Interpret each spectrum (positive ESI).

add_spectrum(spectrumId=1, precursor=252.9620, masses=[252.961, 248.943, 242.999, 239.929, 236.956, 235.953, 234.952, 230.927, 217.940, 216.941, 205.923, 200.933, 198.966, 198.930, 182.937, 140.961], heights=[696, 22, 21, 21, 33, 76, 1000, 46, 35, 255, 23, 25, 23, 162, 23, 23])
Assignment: Reads as inorganic or metal-containing ion. (p = 0.80). Retention 3.7 min.

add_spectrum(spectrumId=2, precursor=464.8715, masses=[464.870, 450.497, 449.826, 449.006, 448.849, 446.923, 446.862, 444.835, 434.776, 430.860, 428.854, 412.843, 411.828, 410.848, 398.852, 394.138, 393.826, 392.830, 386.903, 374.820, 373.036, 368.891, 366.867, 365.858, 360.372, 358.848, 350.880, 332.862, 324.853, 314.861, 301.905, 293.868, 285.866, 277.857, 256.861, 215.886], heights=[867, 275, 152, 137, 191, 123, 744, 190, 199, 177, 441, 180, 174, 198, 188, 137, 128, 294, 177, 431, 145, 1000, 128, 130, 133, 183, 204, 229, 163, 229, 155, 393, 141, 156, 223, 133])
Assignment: Precursor loses H2O to 446.862, 2 H2O to 428.854. Retention 3.9 min.

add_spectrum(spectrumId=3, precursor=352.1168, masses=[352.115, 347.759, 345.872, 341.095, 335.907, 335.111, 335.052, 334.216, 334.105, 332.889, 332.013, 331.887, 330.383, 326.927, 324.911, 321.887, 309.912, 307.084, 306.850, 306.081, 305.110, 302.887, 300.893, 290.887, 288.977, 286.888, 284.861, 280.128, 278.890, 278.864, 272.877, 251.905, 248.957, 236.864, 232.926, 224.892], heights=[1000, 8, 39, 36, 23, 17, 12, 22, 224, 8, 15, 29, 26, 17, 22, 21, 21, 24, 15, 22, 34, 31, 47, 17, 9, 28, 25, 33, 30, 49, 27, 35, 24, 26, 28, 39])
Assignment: Composition C18H19NNaO5+; not identified further. This ion alone may not settle the call. Retention 4.0 min.

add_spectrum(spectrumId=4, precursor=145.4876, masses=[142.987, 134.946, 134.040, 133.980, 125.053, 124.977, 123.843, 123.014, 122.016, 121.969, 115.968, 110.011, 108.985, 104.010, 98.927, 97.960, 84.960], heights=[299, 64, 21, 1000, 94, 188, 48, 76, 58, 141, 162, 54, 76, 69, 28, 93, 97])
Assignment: Reads as inorganic or metal-containing ion. (p = 0.80). Retention 3.5 min.

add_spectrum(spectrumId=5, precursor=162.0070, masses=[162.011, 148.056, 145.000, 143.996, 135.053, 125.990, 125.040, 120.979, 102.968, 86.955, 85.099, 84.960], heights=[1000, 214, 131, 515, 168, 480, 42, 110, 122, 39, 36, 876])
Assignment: Reads as inorganic or metal-containing ion. (p = 0.80). Retention 3.6 min.

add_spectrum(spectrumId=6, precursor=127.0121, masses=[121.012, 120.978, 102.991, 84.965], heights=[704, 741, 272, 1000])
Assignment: Reads as inorganic or metal-containing ion. This scan alone may not settle the call. (p = 0.63). Retention 4.1 min.

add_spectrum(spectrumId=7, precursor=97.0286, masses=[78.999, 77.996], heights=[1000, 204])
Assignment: Ion formula probably C5H5O2+. This scan alone may not settle the call. Retention 3.7 min.

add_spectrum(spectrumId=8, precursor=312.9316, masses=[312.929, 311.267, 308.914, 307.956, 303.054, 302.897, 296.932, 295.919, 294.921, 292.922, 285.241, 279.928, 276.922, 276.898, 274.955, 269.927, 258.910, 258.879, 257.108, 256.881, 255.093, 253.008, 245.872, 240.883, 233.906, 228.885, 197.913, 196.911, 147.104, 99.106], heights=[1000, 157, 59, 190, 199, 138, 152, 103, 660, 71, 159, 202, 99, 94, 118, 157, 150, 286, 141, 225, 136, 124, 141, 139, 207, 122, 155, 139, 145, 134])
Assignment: Precursor loses H2O to 294.921, HNCO to 269.927. Retention 3.8 min.

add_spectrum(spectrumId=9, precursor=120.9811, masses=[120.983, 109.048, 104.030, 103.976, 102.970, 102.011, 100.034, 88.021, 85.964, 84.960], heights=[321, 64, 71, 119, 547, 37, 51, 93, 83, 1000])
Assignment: Reads as inorganic or metal-containing ion. This scan alone may not settle the call. (p = 0.65). Retention 3.5 min.

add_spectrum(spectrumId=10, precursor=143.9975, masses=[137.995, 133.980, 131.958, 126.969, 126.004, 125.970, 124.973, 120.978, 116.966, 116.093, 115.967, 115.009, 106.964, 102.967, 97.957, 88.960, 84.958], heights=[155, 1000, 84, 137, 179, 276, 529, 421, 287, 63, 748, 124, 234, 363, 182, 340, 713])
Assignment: Reads as inorganic or metal-containing ion. (p = 0.80). Retention 4.1 min.

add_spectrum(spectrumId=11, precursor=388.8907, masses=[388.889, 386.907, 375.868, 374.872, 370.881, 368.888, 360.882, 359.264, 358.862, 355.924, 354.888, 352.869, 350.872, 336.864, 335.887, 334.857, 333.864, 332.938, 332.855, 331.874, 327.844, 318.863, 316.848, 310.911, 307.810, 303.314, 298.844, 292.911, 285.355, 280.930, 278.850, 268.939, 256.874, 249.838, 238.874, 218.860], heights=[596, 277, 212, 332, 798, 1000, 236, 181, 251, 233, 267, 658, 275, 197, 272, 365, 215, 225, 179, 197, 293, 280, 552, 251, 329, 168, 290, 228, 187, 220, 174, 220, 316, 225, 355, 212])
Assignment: Precursor loses H2O to 370.881, 2 H2O to 352.869, 3 H2O to 334.857. Retention 3.6 min.

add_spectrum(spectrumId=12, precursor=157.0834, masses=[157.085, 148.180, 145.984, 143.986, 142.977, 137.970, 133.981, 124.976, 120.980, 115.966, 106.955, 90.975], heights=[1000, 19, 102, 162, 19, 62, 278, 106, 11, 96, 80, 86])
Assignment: Ion formula probably C6H14NaO3+. This scan alone may not settle the call. Retention 3.9 min.

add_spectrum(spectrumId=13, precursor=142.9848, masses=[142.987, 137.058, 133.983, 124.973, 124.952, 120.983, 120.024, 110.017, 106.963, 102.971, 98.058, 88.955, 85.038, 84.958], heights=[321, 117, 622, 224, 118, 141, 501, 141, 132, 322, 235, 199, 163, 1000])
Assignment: Reads as inorganic or metal-containing ion. (p = 0.80). Retention 3.4 min.

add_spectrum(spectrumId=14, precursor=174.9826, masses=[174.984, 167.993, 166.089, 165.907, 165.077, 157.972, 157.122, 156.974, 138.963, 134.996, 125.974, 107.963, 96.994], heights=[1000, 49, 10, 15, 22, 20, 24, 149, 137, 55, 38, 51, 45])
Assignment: Reads as inorganic or metal-containing ion. This scan alone may not settle the call. (p = 0.74). Retention 3.5 min.

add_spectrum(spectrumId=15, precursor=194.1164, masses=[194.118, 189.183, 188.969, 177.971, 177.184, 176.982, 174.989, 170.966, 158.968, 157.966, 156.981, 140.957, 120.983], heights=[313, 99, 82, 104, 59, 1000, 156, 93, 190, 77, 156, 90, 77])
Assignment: Ion formula probably C11H16NO2+. This scan alone may not settle the call. Much of the strong signal is not assigned to this ion. Retention 3.7 min.

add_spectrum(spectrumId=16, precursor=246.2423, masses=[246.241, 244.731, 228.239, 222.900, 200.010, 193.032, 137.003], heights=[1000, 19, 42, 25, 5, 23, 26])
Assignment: Ion formula probably C14H32NO2+. This scan alone may not settle the call. Retention 4.0 min.

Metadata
Acquired on: maXis
Preparation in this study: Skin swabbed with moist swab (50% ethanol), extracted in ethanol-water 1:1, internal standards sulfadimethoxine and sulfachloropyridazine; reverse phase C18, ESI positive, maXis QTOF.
Method: C18 reverse phase, ESI positive, maXis
Run type: pooled QC
Dataset: Shiseido skin samples
